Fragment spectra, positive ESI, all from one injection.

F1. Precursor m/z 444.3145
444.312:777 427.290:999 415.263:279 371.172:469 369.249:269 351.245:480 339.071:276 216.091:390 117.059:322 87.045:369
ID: Precursor loses NH3 to 427.290. By mass alone: 87.045 C4H7O2+. Retention 3.3 min.

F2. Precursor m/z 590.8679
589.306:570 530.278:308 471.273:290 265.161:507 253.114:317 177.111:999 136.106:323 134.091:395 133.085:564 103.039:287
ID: No confident match or formula. Retention 3.6 min.

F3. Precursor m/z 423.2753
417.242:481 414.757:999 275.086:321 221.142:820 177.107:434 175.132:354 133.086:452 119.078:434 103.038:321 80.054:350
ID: By mass alone: 103.038 C4H7O3+. Retention 3.3 min.

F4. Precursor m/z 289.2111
289.210:748[C14H29N2O4+ precursor] 269.084:110 248.997:93 235.007:91 201.126:76 174.064:108 171.151:87 170.154:999[C10H20NO+] 142.019:97 114.021:122
ID: Likely formula C14H28N2O4 ([M+H]+, ion C14H29N2O4+). Likely class: Carboxylic acids and derivatives. A better scan would help confirm this. Retention 3.2 min.
Possible structures for C14H28N2O4 [M+H]+ (probability): 2-[2-hydroxyethyl-[2-(octanoylamino)ethyl]amino]acetic acid, CCCCCCCC(=O)NCCN(CCO)CC(=O)O (38%); none of these (62%)

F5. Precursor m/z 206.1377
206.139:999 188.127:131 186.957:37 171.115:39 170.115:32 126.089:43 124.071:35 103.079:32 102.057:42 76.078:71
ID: The ion is C9H20NO4+. A better scan would help confirm this. Retention 3.3 min.

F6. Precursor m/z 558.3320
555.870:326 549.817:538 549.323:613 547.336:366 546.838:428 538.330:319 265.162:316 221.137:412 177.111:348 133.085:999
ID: Precursor loses HF to 538.330. Retention 3.5 min.

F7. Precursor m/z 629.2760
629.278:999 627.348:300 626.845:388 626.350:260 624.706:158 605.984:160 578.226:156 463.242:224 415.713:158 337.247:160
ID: The ion is C28H46NaO14+. This ion alone may not settle the call. Retention 3.6 min.

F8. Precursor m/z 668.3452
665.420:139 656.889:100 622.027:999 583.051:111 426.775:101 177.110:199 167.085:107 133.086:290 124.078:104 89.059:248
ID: Ion formula probably C30H54NO15+. A better scan would help confirm this. Some main peaks are unassigned, so the spectrum may be mixed. Retention 3.7 min.

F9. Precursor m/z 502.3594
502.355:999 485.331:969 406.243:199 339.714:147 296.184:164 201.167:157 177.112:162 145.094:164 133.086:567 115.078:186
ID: Precursor loses NH3 to 485.331. Retention 3.6 min.

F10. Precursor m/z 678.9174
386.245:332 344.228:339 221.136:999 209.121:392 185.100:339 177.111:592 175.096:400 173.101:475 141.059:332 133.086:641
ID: No confident match or formula. Retention 3.7 min.

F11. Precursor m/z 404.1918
387.164:479[C18H27O9+ (NH3 lost)] 237.076:257 195.053:115 193.049:999[C10H9O4+] 177.111:202[C8H17O4+] 149.029:117 133.084:633[C6H13O3+] 124.081:126 115.075:119[C6H11O2+] 89.060:274[C4H9O2+]
ID: Likely formula C18H26O9 ([M+NH4]+, ion C18H30NO9+). Likely class: Benzene and substituted derivatives. A better scan would help confirm this. Retention 3.2 min.
Possible structures for C18H26O9 [M+NH4]+ (probability): O=C(O)c1ccccc1C(=O)OCCOCCOCCOCCOCCO (in silico) (10%); none of these (90%)

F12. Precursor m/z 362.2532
362.258:132 345.178:93 344.241:320[C18H34NO5+ (H2O lost)] 327.232:96 326.233:999[C18H32NO4+ (2 H2O lost)] 308.221:299[C18H30NO3+ (3 H2O lost)] 251.197:347 233.189:186[C16H25O+] 226.109:94 159.117:150[C12H15+]
ID: Ion formula probably C18H36NO6+. Retention 3.3 min.
Possible structures for C18H35NO6 [M+H]+ (probability): Broussonetine F, O=C(CCCCO)CCCCCCCC(O)C1NC(CO)C(O)C1O (14%); Broussonetine E, O=C(CCCO)CCCCCCCCC(O)C1NC(CO)C(O)C1O (11%); 5-amino-1,2,3,4-tetrahydroxyoctadecane-6,7-dione, CCCCCCCCCCCC(=O)C(=O)C(N)C(O)C(O)C(O)CO (3%); none of these (72%)

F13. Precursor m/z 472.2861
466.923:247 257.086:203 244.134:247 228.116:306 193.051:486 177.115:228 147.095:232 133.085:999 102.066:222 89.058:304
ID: By mass alone: 89.058 C4H9O2+. Commonly read as 89.058 (polyethylene glycol unit), though other structures fit. Retention 3.4 min.

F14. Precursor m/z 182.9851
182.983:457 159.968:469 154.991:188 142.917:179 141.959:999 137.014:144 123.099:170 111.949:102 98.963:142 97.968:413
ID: Probably not a sample metabolite as such: iron adduct ion, FeC5H7N2O2+. Retention 3.3 min.

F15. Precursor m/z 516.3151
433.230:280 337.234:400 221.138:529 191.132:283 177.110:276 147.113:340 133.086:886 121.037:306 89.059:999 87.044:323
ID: By mass alone: 89.059 C4H9O2+, 87.044 C4H7O2+. Commonly read as 89.059 (polyethylene glycol unit), though other structures fit. Retention 3.5 min.

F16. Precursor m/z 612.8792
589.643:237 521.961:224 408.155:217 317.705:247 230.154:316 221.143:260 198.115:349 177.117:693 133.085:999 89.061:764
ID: By mass alone: 89.061 C4H9O2+. Commonly read as 89.061 (polyethylene glycol unit), though other structures fit. Retention 3.6 min.

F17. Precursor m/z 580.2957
580.292:949[C26H46NO13+ precursor] 577.368:447 568.844:350 563.268:999[C26H43O13+ (NH3 lost)] 237.072:470 193.051:630 188.100:289 177.110:416[C8H17O4+] 133.086:952[C6H13O3+] 89.060:421[C4H9O2+]
ID: The ion is C26H46NO13+. Likely class: Benzene and substituted derivatives. A better scan would help confirm this. Retention 3.6 min.

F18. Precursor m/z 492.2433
492.247:369[C22H38NO11+ precursor] 478.778:160 476.216:248[C21H34NO11+ (CH4 lost)] 475.217:629[C22H35O11+ (NH3 lost)] 237.075:476[C12H13O5+] 194.049:231 193.050:999[C10H9O4+] 177.107:228 133.087:276[C6H13O3+] 103.040:166[C4H7O3+]
ID: The ion is C22H38NO11+. Likely class: Benzene and substituted derivatives. A better scan would help confirm this. Retention 3.4 min.

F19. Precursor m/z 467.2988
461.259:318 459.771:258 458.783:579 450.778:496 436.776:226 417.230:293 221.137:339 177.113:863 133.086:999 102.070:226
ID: Ion formula probably C26H43O7+. Some main peaks are unassigned, so the spectrum may be mixed. Retention 3.4 min.

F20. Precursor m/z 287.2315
287.231:185[C15H31N2O3+ precursor] 250.193:14 228.122:17 209.178:11 186.170:12 185.172:126 184.169:999[C11H22NO+ (piece *CCCNC(=O)CCCCCCC)] 184.135:10 175.152:10 127.116:16
ID: [M+H]+ of C15H30N2O3, probably carboxymethyl-dimethyl-[3-(octanoylamino)propyl]azanium, CCCCCCCC(=O)NCCC[N+](C)(C)CC(=O)[O-]. Retention 3.3 min.
Possible structures for C15H30N2O3 [M+H]+ (probability): carboxymethyl-dimethyl-[3-(octanoylamino)propyl]azanium, CCCCCCCC(=O)NCCC[N+](C)(C)CC(=O)[O-] (81%); none of these (19%)

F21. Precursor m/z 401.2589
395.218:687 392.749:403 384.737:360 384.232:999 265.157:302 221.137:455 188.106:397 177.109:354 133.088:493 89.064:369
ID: Precursor loses NH3 to 384.232. Retention 3.2 min.

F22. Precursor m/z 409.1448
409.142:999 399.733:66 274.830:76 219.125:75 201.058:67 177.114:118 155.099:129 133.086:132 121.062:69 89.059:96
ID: The ion is C18H26NaO9+. This ion alone may not settle the call. Retention 3.3 min.

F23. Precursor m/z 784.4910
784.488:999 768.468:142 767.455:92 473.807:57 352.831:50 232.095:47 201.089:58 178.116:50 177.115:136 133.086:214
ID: Ion formula probably C34H74NO18+. A better scan would help confirm this. Retention 3.2 min.

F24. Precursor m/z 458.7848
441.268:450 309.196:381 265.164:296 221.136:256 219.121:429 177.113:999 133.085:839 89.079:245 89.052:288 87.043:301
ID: By mass alone: 87.043 C4H7O2+. Retention 3.4 min.

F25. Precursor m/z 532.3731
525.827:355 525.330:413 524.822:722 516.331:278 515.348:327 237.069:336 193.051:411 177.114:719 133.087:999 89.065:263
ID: Ion formula probably C24H54NO11+. A better scan would help confirm this. Retention 3.5 min.

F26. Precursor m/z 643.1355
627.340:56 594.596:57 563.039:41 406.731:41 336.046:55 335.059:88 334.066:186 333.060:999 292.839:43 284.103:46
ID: Ion formula probably C24H28N8NaO8S2+. Retention 3.5 min.

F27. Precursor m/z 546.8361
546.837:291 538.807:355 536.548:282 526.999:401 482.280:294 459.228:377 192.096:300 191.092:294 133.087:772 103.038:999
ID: By mass alone: 103.038 C4H7O3+. Retention 3.5 min.

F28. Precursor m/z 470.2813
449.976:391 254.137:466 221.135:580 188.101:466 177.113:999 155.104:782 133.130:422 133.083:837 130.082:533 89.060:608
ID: By mass alone: 89.060 C4H9O2+. Commonly read as 89.060 (polyethylene glycol unit), though other structures fit. Retention 3.4 min.

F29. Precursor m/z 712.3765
712.373:999[C32H58NO16+ precursor] 710.354:69 709.475:74 708.475:68 695.350:235[C32H55O16+ (NH3 lost)] 346.694:104 327.160:71[C20H23O4+] 237.074:200[C12H13O5+] 193.049:546[C10H9O4+] 133.084:151[C6H13O3+]
ID: Likely formula C32H54O16 ([M+NH4]+, ion C32H58NO16+). A better scan would help confirm this. Retention 3.7 min.

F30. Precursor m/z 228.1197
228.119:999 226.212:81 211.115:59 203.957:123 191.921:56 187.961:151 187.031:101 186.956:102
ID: The ion is C9H19NNaO4+. This ion alone may not settle the call. Retention 3.8 min.

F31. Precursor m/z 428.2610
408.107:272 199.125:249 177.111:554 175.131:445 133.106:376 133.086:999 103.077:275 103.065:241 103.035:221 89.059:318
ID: By mass alone: 103.077 C5H11O2+, 89.059 C4H9O2+. Commonly read as 89.059 (polyethylene glycol unit), though other structures fit. Retention 3.3 min.

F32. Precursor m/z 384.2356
221.138:556[C10H21O5+] 199.111:187[C14H15O+] 178.109:184[C7H16NO4+] 177.111:999[C8H17O4+] 168.112:220 157.104:161 155.101:270 134.090:262 133.084:443[C6H13O3+] 89.061:782[C4H9O2+]
ID: Ion formula probably C18H35NNaO6+. This ion alone may not settle the call. Retention 3.2 min.

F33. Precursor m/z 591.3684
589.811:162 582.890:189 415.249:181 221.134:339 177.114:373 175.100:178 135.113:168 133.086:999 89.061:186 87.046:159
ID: By mass alone: 89.061 C4H9O2+, 87.046 C4H7O2+. Commonly read as 89.061 (polyethylene glycol unit), though other structures fit. Retention 3.6 min.

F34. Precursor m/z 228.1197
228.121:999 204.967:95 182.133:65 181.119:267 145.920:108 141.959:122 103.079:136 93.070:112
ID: The ion is C9H19NNaO4+. This ion alone may not settle the call. Retention 3.1 min.

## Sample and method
Acquired on: maXis
Preparation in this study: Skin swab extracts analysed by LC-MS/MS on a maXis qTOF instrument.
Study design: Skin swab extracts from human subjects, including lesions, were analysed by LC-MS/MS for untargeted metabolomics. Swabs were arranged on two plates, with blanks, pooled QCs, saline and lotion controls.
Sample metadata: run type: pooled QC
Study: skin swabs
